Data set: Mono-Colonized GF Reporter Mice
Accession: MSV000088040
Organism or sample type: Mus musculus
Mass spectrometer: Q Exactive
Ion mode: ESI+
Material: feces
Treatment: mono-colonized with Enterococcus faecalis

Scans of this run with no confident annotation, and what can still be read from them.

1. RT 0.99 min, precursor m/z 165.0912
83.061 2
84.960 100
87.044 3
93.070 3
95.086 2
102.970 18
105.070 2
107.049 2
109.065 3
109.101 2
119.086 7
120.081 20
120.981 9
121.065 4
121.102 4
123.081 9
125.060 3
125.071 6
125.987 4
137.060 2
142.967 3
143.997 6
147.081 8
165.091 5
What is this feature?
By mass alone: 125.071 C6H9N2O+, 120.081 C8H10N+, 119.086 C9H11+.

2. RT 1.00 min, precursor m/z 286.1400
67.055 5 = C5H7+
70.065 28 = C4H8N+
74.079 5
84.081 7 = C5H10N+
85.040 12 = C3H5N2O+
86.096 12 = C5H12N+
90.029 4
91.889 9
94.933 6
99.055 7 = C4H7N2O+
99.092 8 = C5H11N2+
113.035 7 = C4H5N2O2+
116.071 12 = C5H10NO2+
123.042 10
127.087 39 = C6H11N2O+
128.161 5
130.876 6
141.103 44 = C7H13N2O+
154.107 6
155.082 15 = C7H11N2O2+
169.097 25 = C8H13N2O2+
169.205 5
172.072 11 = C6H10N3O3+
181.084 20 = C8H11N3O2+•
197.092 38 = C9H13N2O3+ loss of C3H7NO2
198.087 8 = C8H12N3O3+ loss of C4H8O2
198.096 10
208.884 7
211.108 100 = C10H15N2O3+ loss of C2H5NO2
212.111 21
240.134 11 = C11H18N3O3+ loss of CH2O2
264.873 10
What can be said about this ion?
Ion C12H20N3O5+, likely [M+H]+ of C12H19N3O5; structure open. Class: Carboxylic acids and derivatives.

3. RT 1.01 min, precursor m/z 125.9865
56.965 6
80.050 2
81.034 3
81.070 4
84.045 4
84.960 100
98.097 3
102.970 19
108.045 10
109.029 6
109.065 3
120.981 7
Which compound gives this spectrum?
Reads as calcium adduct ion (CaC3H4NO2+).

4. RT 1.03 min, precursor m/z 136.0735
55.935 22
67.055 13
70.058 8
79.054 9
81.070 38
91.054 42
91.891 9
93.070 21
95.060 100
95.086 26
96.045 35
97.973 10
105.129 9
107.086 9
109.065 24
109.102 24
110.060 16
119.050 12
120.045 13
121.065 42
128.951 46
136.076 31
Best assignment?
Best ion formula, uncertain: C8H10NO+.

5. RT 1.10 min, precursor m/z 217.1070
55.055 6 = C4H7+
59.050 8 = C3H7O+
67.055 8 = C5H7+
71.050 12 = C4H7O+
80.948 10
83.049 6 = C5H7O+
93.070 7 = C7H9+
95.049 17 = C6H7O+
95.086 31 = C7H11+
97.065 35 = C6H9O+
99.044 21 = C5H7O2+
99.081 9 = C6H11O+
101.060 13 = C5H9O2+
109.065 13 = C7H9O+
111.045 9 = C6H7O2+
111.081 28 = C7H11O+
113.060 14 = C6H9O2+
119.086 8 = C9H11+ loss of CH6O5
121.065 8 = C8H9O+ loss of C2H8O4
123.044 7 = C7H7O2+ loss of C3H10O3
123.081 100
125.060 11 = C7H9O2+ loss of C3H8O3
137.097 9
139.076 29 = C8H11O2+ loss of C2H6O3
141.055 31 = C7H9O3+ loss of C3H8O2
153.091 17 = C9H13O2+ loss of CH2O2 + H2O
154.941 7
155.071 38 = C8H11O3+ loss of C2H6O2
155.107 6 = C9H15O2+ loss of CH2O3
165.091 18
172.953 6
173.081 8 = C8H13O4+ loss of C2H4O
181.086 10 = C10H13O3+ loss of 2 H2O
183.102 41
194.974 6
201.076 17 = C9H13O5+ loss of CH4
What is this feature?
Ion C10H17O5+, likely [M+H]+ of C10H16O5; structure open.

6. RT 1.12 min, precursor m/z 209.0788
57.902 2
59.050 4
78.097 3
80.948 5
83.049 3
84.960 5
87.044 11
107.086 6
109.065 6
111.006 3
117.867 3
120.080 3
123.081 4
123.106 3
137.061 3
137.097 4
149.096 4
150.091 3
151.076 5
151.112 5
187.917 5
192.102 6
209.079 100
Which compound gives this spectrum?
By mass alone: 137.061 C8H9O2+, 107.086 C8H11+, 87.044 C4H7O2+, 83.049 C5H7O+, 59.050 C3H7O+.

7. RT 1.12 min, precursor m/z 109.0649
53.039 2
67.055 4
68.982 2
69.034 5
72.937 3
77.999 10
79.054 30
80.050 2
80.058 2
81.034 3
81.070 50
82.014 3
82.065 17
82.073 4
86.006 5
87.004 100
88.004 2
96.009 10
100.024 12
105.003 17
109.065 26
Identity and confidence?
Ion formula C7H9O+; adduct and structure open. This ion alone may not settle the call. Much of the strong signal is not assigned to this ion.

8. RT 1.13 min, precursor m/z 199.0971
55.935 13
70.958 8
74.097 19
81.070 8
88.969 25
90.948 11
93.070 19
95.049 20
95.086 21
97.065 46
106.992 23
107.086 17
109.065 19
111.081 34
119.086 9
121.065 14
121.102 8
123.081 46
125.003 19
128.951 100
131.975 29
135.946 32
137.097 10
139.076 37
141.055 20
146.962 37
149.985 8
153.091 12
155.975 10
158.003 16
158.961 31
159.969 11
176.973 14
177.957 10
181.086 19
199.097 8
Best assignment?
Best ion formula, uncertain: C10H15O4+. Much of the strong signal is not assigned to this ion.

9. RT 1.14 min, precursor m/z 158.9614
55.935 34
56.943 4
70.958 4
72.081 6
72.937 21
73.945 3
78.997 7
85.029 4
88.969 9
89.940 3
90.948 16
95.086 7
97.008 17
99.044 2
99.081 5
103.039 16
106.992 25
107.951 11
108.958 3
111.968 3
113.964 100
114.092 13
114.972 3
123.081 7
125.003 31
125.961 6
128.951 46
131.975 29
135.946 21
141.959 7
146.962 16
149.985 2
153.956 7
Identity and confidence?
Likely inorganic or metal-containing ion.

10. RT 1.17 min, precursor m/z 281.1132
70.029 34 = C3H4NO+
74.024 10 = C2H4NO2+
88.039 2
120.081 100 = C8H10N+
121.084 10
130.065 3
131.049 3
166.086 40 = C9H12NO2+
167.090 4
189.103 4 = C11H13N2O+ loss of C2H4O4
218.081 4
235.108 38 = C12H15N2O3+ loss of CH2O2
236.111 6
281.113 12 = precursor
Identity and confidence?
Tentatively beta-aspartyl-phenylalanine, NC(CC(=O)NC(Cc1ccccc1)C(=O)O)C(=O)O (C13H16N2O5, [M+H]+).
Ranked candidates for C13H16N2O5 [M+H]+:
- 0.62 beta-aspartyl-phenylalanine, NC(CC(=O)NC(Cc1ccccc1)C(=O)O)C(=O)O
- 0.05 Asp-Phe, NC(CC(=O)O)C(=O)NC(Cc1ccccc1)C(=O)O
- 0.33 none of these

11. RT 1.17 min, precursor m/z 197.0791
69.070 10 = C5H9+
73.029 7 = C3H5O2+
81.070 10 = C6H9+
83.011 9 = C2H4NaO2+
93.070 16 = C7H9+
95.049 11 = C6H7O+
95.086 26 = C7H11+
97.065 31 = C6H9O+
106.992 16
107.086 18
109.065 34 = C7H9O+ loss of CH5NaO3
109.101 9
111.081 26 = C7H11O+ loss of CH3NaO3
121.065 9 = C8H9O+ loss of H5NaO3
121.101 17
123.042 100 = C5H8NaO2+ loss of C3H6O2
123.080 30
125.003 10
125.021 23 = C4H6NaO3+ loss of C4H8O
125.060 12 = C7H9O2+ loss of CH5NaO2
137.060 23 = C8H9O2+ loss of H5NaO2
137.096 12
139.076 37 = C8H11O2+ loss of H3NaO2
149.962 8
151.076 13
151.112 11
152.071 8
156.066 8
158.003 16
161.096 16
172.978 8
174.985 18
178.123 13
179.107 13
181.086 8
197.079 27 = precursor
What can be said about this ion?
Best ion formula, uncertain: C8H14NaO4+. This spectrum alone may not be enough to confirm it.

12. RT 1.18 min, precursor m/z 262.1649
74.097 10 = C4H12N+
83.049 8 = C5H7O+
84.045 41 = C4H6NO+
86.097 100 = C5H12N+
87.100 10
90.999 7
91.889 9
97.065 26 = C6H9O+
99.044 10 = C5H7O2+
101.060 12 = C5H9O2+
103.039 11 = C4H7O3+
109.065 10 = C7H9O+
111.081 10 = C7H11O+
113.060 7 = C6H9O2+
123.081 24
125.060 8 = C7H9O2+
127.076 12 = C7H11O2+
130.050 20 = C5H8NO3+
132.102 57 = C6H14NO2+
133.106 9
139.076 13 = C8H11O2+
141.055 15 = C7H9O3+
144.081 10 = C10H10N+
146.060 12 = C9H8NO+
164.930 7
169.086 33 = C9H13O3+ loss of C3H11NO2
175.087 8
181.086 8 = C10H13O3+ loss of C2H11NO2
183.102 10 = C10H15O3+ loss of C2H9NO2
185.081 12 = C9H13O4+ loss of C3H11NO
187.149 8
188.071 20
198.113 13 = C10H16NO3+ loss of C2H8O2
199.097 12 = C10H15O4+ loss of C2H9NO
244.118 10
245.092 17
Which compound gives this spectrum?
Best ion formula, uncertain: C12H24NO5+.

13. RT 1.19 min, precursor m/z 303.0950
68.050 4 = C4H6N+
69.070 3
74.097 5 = C4H12N+
84.081 6 = C5H10N+
86.097 100 = C5H12N+
88.039 5 = C3H6NO2+
90.977 8
101.071 11 = C4H9N2O+
102.074 4
105.070 10 = C8H9+
111.081 5 = C7H11O+
111.117 7
113.060 4
125.060 4 = C7H9O2+
127.050 69 = C5H7N2O2+
132.102 63
142.063 5 = C8H9NNa+
145.061 19 = C5H9N2O3+
156.027 29 = C4H7NNaO4+
173.056 23 = C6H9N2O4+
183.113 7 = C9H15N2O2+
188.068 32 = C9H11NNaO2+
229.065 8
240.133 4
253.881 4
257.968 4
258.074 4
286.068 6 = C13H13NNaO5+ loss of NH3
303.095 76 = precursor
Identity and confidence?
Tentatively Asp-Phe, NC(CC(=O)O)C(=O)NC(Cc1ccccc1)C(=O)O or a related isomer (C13H16N2O5, [M+Na]+). Class: Carboxylic acids and derivatives.
Ranked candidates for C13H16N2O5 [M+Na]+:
- 0.64 Asp-Phe, NC(CC(=O)O)C(=O)NC(Cc1ccccc1)C(=O)O
- 0.04 H-phe-asp-oh, NC(Cc1ccccc1)C(=O)NC(CC(=O)O)C(=O)O
- 0.32 none of these

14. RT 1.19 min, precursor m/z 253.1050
58.903 4
65.050 4
76.011 4
87.044 13 = C4H7O2+
90.977 5
91.890 5
92.104 5
95.086 6 = C7H11+
107.085 5 = C8H11+
109.065 10 = C7H9O+
123.081 7
159.913 4
164.113 4
253.105 100 = precursor
What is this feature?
Ion C11H18NaO5+, likely [M+Na]+ of C11H18O5; structure open. This ion alone may not settle the call.

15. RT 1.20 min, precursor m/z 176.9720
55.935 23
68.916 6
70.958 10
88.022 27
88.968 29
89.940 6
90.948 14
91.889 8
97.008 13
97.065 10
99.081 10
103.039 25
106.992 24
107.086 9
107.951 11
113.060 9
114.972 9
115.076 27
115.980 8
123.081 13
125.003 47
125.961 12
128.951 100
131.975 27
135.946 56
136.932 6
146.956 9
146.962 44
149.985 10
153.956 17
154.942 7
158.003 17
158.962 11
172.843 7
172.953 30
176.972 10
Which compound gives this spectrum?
Likely inorganic or metal-containing ion.

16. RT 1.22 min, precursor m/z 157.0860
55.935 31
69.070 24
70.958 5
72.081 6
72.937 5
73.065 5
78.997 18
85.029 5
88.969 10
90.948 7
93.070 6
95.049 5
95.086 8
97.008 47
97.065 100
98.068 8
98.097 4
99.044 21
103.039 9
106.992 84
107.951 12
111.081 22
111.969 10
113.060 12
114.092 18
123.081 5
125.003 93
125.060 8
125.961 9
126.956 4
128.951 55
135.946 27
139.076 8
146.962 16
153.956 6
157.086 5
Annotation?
Ion C8H13O3+, likely [M+H]+ of C8H12O3; structure open. Much of the strong signal is not assigned to this ion.
